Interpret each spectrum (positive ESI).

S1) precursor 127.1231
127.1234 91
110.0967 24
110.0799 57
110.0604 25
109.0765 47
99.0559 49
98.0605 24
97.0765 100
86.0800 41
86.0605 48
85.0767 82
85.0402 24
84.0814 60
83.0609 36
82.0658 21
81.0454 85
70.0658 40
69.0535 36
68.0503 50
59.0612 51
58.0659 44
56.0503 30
C7H15N2+; most likely C7H14N2 as [M+H]+. No structure assigned. RT = 21.5 min

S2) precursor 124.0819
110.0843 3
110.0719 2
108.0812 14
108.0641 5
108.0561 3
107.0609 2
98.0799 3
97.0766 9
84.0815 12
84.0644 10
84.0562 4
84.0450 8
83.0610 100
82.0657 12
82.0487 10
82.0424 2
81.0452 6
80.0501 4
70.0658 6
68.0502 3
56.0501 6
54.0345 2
No annotation. RT = 21.5 min

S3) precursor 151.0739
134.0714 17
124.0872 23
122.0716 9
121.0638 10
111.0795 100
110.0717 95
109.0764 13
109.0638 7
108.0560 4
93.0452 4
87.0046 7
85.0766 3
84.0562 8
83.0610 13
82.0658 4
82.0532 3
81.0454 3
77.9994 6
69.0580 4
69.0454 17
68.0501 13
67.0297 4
Losses from the precursor: CH2O to 121.0638. Small ions: 134.0714 C7H8N3+, 122.0716 C6H8N3+, 110.0717 C5H8N3+, 109.0764 C6H9N2+, 84.0562 C3H6N3+, 83.0610 C4H7N2+. Possible markers: 110.0717 (histidine immonium). RT = 21.9 min

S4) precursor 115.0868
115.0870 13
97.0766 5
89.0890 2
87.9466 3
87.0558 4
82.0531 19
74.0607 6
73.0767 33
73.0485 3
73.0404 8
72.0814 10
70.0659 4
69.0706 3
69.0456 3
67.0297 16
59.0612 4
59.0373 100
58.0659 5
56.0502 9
C5H11N2O+; most likely C5H10N2O as [M+H]+. No structure assigned. RT = 21.9 min.
Fragment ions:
  115.0870 = C5H11N2O+ precursor
  97.0766 = C5H9N2+ (loss of H2O)
  87.0558 = C3H7N2O+ (loss of C2H4)
  74.0607 = C3H8NO+ (loss of C2H3N)
  73.0767 = C3H9N2+ (loss of C2H2O)
  73.0404 = C2H5N2O+ (loss of C3H6)
  72.0814 = C4H10N+ (loss of HNCO)
  67.0297 = C3H3N2+ (loss of C2H8O)
  58.0659 = C3H8N+ (loss of C2H3NO)
  56.0502 = C3H6N+ (loss of C2H5NO)

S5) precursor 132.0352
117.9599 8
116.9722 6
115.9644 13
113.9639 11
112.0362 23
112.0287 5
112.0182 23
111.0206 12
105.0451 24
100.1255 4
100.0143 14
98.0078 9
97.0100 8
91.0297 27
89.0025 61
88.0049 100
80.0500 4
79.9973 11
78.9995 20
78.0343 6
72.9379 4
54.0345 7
Small ions: 54.0345 C3H4N+. RT = 21.9 min

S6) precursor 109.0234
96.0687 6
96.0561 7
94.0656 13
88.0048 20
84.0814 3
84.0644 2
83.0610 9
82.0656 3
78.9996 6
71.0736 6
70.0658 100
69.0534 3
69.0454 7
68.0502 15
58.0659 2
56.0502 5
No annotation. RT = 22.2 min

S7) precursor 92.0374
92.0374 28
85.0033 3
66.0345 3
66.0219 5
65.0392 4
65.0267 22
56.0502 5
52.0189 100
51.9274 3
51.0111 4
Losses from the precursor: HCN to 65.0267. Small ions: 52.0189 C3H2N+. RT = 22.4 min

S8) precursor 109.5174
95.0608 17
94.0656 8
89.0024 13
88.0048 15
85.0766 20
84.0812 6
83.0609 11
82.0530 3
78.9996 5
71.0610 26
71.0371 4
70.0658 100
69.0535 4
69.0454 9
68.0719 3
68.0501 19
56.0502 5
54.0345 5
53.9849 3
Unknown. RT = 22.5 min

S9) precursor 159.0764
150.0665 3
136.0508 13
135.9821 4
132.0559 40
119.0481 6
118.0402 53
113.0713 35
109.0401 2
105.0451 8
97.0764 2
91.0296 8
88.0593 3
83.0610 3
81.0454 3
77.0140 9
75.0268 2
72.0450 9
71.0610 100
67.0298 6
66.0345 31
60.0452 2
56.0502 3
Losses from the precursor: CH2O2 to 113.0713. Small ions: 113.0713 C5H9N2O+, 72.0450 C3H6NO+, 71.0610 C3H7N2+, 67.0298 C3H3N2+, 66.0345 C4H4N+. RT = 22.6 min

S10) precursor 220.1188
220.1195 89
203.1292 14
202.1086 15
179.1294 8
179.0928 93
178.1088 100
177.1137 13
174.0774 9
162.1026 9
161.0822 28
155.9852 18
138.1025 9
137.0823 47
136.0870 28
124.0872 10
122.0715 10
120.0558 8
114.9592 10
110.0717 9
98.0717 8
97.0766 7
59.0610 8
Ion formula probably C10H14N5O+. RT = 22.7 min.
Fragment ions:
  220.1195 = C10H14N5O+ precursor
  202.1086 = C10H12N5+ (loss of H2O)
  179.0928 = C8H11N4O+ (loss of C2H3N)
  178.1088 = C8H12N5+ (loss of C2H2O)
  174.0774 = C8H8N5+ (loss of C2H6O)
  162.1026 = C9H12N3+ (loss of CH2N2O)
  161.0822 = C8H9N4+ (loss of C2H5NO)
  138.1025 = C7H12N3+ (loss of C3H2N2O)
  137.0823 = C6H9N4+ (loss of C4H5NO)
  136.0870 = C7H10N3+ (loss of C3H4N2O)
  124.0872 = C6H10N3+ (loss of C4H4N2O)
  122.0715 = C6H8N3+ (loss of C4H6N2O)
  120.0558 = C6H6N3+
  110.0717 = C5H8N3+
  98.0717 = C4H8N3+
  97.0766 = C5H9N2+
  59.0610 = C2H7N2+

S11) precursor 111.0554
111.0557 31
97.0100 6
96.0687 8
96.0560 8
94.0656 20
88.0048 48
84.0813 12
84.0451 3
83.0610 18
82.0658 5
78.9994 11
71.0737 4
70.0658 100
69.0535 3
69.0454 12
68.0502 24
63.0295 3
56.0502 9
Ion formula probably C5H7N2O+. This ion alone may not settle the call. RT = 22.9 min

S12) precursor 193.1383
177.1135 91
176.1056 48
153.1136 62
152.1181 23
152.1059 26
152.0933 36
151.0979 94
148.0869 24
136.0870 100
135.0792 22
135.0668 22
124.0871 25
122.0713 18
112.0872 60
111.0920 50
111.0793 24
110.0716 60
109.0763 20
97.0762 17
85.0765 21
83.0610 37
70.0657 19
Unassigned. RT = 22.9 min

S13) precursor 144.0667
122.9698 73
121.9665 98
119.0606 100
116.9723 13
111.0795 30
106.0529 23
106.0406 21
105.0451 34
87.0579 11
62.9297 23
Small ions: 105.0451 C6H5N2+. RT = 23.0 min

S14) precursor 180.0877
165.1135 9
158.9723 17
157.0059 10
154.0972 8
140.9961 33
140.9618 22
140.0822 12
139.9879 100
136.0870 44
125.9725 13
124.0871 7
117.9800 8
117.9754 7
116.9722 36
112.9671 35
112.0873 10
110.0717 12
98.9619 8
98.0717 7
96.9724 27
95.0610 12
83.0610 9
Small ions: 136.0870 C7H10N3+, 124.0871 C6H10N3+, 112.0873 C5H10N3+, 110.0717 C5H8N3+, 98.0717 C4H8N3+, 95.0610 C5H7N2+, 83.0610 C4H7N2+. RT = 23.4 min

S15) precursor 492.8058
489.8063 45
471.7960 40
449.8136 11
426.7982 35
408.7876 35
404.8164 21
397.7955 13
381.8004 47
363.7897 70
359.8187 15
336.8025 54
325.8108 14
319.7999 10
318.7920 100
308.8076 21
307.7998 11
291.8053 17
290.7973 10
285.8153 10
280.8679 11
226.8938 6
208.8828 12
Reads as inorganic or metal-containing ion. RT = 23.5 min

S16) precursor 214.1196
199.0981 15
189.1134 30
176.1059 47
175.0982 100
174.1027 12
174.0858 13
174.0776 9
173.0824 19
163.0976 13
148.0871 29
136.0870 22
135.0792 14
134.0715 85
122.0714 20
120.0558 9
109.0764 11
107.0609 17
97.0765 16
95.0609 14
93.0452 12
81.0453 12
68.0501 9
Small ions: 174.1027 C10H12N3+, 148.0871 C8H10N3+, 136.0870 C7H10N3+, 122.0714 C6H8N3+, 109.0764 C6H9N2+, 107.0609 C6H7N2+, 97.0765 C5H9N2+, 95.0609 C5H7N2+, 93.0452 C5H5N2+, 81.0453 C4H5N2+, 68.0501 C4H6N+. RT = 23.6 min

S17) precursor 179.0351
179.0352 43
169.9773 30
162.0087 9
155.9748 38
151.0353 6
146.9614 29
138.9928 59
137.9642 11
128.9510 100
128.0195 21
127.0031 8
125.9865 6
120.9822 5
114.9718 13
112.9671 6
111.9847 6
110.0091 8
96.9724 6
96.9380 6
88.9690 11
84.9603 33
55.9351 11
Reads as inorganic or metal-containing ion. RT = 23.7 min

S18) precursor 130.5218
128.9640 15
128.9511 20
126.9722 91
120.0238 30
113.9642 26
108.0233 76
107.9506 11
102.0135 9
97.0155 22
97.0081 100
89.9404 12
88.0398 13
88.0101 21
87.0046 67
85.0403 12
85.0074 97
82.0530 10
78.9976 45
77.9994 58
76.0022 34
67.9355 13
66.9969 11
No annotation. RT = 23.7 min

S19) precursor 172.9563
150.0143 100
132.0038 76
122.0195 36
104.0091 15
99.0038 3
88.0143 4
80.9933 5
Reads as inorganic or metal-containing ion. A better scan would help confirm this. RT = 23.8 min

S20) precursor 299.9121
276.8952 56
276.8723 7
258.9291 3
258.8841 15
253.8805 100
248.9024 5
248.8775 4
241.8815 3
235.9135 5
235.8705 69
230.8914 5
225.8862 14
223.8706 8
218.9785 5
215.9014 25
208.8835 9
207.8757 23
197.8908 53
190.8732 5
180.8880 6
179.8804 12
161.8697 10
Reads as inorganic or metal-containing ion. RT = 23.9 min

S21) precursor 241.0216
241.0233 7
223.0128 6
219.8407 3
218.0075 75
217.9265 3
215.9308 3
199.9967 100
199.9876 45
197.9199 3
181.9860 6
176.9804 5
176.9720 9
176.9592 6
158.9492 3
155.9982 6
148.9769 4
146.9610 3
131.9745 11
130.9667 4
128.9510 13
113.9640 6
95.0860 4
Reads as inorganic or metal-containing ion. RT = 24.0 min

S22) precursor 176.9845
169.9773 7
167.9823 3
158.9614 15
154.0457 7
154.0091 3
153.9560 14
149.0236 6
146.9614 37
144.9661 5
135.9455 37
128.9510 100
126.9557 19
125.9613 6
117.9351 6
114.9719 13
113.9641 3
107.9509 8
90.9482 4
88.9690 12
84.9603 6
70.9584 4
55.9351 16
Reads as inorganic or metal-containing ion. RT = 24.1 min

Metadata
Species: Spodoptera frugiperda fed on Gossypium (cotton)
Mass spectrometer: Q Exactive
Preparation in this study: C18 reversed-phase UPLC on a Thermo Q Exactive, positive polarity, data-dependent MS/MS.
Material: larval midgut content
Method: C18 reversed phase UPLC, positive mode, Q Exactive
Project: Massive Cotton pos gutcontent faeces
